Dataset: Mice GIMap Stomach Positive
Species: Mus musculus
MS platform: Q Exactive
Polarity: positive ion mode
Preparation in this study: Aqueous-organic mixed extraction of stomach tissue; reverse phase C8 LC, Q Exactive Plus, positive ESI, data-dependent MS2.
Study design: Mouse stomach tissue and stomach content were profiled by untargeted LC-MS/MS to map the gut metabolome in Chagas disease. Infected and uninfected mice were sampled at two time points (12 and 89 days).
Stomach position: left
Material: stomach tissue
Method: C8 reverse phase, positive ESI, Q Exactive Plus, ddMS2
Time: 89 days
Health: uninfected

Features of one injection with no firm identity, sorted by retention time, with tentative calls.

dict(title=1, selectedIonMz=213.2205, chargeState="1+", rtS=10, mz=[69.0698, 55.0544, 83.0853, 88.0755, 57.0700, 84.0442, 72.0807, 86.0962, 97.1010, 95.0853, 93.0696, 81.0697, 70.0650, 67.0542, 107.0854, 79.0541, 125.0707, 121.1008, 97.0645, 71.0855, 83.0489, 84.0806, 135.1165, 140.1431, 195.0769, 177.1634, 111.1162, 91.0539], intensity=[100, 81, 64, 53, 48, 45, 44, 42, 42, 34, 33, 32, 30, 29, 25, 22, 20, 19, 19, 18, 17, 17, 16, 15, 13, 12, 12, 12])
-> Fragments with one fitting formula: 140.1431 C9H18N+, 111.1162 C8H15+, 97.1010 C7H13+, 83.0853 C6H11+, 71.0855 C5H11+, 69.0698 C5H9+, 57.0700 C4H9+, 55.0544 C4H7+.

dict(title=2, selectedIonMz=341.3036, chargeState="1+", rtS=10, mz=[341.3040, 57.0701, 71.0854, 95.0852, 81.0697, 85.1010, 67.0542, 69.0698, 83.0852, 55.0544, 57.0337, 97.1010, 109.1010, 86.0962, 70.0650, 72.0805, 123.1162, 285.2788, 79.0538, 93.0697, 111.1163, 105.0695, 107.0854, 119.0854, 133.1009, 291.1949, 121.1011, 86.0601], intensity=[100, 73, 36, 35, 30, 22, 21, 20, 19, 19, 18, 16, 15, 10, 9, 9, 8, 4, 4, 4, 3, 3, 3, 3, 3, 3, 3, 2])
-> Fragments with one fitting formula: 123.1162 C9H15+, 109.1010 C8H13+, 97.1010 C7H13+, 95.0852 C7H11+, 93.0697 C7H9+, 86.0962 C5H12N+, 85.1010 C6H13+, 83.0852 C6H11+, 81.0697 C6H9+, 79.0538 C6H7+, 72.0805 C4H10N+, 71.0854 C5H11+, 70.0650 C4H8N+, 69.0698 C5H9+, 67.0542 C5H7+, 57.0701 C4H9+, 57.0337 C3H5O+, 55.0544 C4H7+.

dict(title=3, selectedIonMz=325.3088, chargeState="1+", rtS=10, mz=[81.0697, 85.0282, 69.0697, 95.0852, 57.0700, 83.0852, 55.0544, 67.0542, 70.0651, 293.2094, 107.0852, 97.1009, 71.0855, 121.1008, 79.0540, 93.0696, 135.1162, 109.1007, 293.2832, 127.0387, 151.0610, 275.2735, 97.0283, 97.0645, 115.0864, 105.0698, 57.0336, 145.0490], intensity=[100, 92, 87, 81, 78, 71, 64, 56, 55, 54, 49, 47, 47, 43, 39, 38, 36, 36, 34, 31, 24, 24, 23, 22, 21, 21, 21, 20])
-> Losses from the precursor: CH4O to 293.2832. Fragments with one fitting formula: 121.1008 C9H13+, 115.0864 C5H11N2O+, 109.1007 C8H13+, 107.0852 C8H11+, 105.0698 C8H9+, 97.1009 C7H13+, 97.0645 C6H9O+, 97.0283 C5H5O2+, 95.0852 C7H11+, 93.0696 C7H9+, 85.0282 C4H5O2+, 83.0852 C6H11+, 81.0697 C6H9+, 79.0540 C6H7+, 71.0855 C5H11+, 70.0651 C4H8N+, 69.0697 C5H9+, 67.0542 C5H7+, 57.0700 C4H9+, 57.0336 C3H5O+, 55.0544 C4H7+. Commonly read as 70.0651 (proline immonium), though other structures fit.

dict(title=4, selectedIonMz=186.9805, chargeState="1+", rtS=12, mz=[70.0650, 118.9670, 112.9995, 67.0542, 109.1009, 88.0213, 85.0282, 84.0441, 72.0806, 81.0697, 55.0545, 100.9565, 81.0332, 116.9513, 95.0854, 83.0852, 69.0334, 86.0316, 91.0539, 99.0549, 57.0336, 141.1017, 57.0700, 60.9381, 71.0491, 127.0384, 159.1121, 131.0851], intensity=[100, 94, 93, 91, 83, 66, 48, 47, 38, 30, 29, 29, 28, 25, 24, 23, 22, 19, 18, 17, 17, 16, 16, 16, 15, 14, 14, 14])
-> Not annotated.

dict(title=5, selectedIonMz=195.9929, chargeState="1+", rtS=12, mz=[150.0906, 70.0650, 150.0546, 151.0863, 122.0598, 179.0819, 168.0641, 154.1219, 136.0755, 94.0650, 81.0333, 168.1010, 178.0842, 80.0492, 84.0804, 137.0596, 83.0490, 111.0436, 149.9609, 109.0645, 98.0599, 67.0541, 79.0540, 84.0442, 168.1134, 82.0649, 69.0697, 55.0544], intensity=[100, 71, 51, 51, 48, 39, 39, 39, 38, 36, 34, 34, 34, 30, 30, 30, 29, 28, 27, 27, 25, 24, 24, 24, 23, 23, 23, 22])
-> No annotation.

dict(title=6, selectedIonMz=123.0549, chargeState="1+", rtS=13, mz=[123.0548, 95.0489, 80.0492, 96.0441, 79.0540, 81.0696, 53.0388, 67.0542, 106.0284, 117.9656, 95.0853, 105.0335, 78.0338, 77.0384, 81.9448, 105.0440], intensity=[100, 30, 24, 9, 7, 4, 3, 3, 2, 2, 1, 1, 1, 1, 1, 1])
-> The ion is C6H7N2O+.

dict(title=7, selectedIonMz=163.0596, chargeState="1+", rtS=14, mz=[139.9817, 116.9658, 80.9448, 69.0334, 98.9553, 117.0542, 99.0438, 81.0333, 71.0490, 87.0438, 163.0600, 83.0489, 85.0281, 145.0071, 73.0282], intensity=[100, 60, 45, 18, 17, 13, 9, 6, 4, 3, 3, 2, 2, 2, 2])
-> The ion is C6H11O5+. Much of the strong signal is not assigned to this ion.

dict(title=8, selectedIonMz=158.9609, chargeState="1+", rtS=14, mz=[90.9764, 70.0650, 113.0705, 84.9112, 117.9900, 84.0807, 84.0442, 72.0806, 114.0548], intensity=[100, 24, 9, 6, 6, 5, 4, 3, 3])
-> Likely inorganic or metal-containing ion. A better scan would help confirm this.

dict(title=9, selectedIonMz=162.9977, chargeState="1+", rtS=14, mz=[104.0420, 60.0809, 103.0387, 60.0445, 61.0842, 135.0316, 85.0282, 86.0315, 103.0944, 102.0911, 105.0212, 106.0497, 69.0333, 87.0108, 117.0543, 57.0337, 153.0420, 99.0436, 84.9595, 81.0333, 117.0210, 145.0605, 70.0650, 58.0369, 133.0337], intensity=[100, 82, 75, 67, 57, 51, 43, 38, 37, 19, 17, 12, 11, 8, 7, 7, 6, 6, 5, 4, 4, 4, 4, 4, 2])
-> Likely inorganic or metal-containing ion. A better scan would help confirm this.

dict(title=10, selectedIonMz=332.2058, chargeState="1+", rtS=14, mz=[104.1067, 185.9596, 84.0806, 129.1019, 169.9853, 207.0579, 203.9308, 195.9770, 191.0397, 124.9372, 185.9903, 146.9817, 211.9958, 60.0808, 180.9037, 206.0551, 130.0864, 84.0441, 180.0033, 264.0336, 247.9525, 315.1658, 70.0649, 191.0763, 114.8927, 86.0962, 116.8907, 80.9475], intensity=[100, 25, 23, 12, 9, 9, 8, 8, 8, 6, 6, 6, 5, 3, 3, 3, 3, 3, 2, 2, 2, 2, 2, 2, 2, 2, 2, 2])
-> Fragments with one fitting formula: 129.1019 C6H13N2O+, 104.1067 C5H14NO+, 84.0806 C5H10N+. Commonly read as 104.1067 (choline), 84.0806 (lysine or pipecolate immonium), though other structures fit. Ranked ion formulas (unconfirmed): C16H30NO6+ (34% of fragment height).

dict(title=11, selectedIonMz=296.0648, chargeState="1+", rtS=15, mz=[104.1066, 296.0650, 236.9918, 86.0961, 60.0808, 71.0728], intensity=[100, 56, 35, 21, 3, 3], assignment=["C5H14NO+ choline", "precursor", "C5H11KO6P+ from *CCOP(=O)([O-])OCC(O)CO", "C5H12N+", "", ""])
-> Likely Glycero-3-phosphocholine, C[N+](C)(C)CCOP(=O)([O-])OCC(O)CO (C8H20NO6P, [M+K]+). Class: Glycerophospholipids.
Structure candidates for C8H20NO6P [M+K]+, most likely first: Glycero-3-phosphocholine, C[N+](C)(C)CCOP(=O)([O-])OCC(O)CO: 0.87; not listed: 0.13

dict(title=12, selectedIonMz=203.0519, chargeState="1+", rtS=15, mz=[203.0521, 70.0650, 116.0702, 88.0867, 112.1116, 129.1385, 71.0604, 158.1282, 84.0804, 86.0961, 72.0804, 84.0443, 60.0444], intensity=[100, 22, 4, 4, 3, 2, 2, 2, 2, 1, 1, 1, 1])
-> No confident match or formula.

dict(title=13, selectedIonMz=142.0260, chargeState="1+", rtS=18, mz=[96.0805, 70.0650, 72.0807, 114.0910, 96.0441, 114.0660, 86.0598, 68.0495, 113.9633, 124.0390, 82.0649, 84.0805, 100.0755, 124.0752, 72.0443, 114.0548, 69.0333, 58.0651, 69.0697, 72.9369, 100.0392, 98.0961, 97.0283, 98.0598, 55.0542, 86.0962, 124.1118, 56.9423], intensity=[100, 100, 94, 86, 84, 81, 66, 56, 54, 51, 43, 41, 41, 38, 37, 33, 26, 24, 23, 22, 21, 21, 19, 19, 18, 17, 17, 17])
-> Likely inorganic or metal-containing ion. A better scan would help confirm this.

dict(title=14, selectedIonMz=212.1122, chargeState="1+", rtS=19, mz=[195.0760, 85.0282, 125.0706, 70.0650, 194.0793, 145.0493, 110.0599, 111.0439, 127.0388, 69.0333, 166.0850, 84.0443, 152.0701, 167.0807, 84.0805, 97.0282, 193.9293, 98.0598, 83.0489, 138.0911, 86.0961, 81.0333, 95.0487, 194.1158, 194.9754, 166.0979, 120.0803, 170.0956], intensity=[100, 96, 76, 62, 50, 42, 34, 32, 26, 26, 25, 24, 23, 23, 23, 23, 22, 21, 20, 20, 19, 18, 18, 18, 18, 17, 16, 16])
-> Fragments with one fitting formula: 167.0807 C8H11N2O2+, 125.0706 C6H9N2O+, 110.0599 C6H8NO+, 84.0443 C4H6NO+, 70.0650 C4H8N+, 69.0333 C4H5O+. Commonly read as 84.0443 (glutamate or glutamine fragment), 70.0650 (proline immonium), though other structures fit.

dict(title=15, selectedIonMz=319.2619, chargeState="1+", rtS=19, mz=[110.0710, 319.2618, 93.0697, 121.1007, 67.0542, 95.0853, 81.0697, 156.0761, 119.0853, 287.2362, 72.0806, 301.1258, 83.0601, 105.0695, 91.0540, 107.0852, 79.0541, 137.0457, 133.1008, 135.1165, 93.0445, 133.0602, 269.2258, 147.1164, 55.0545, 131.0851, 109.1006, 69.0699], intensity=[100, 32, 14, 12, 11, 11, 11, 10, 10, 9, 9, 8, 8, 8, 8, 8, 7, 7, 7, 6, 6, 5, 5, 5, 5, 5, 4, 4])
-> The ion is C21H35O2+.
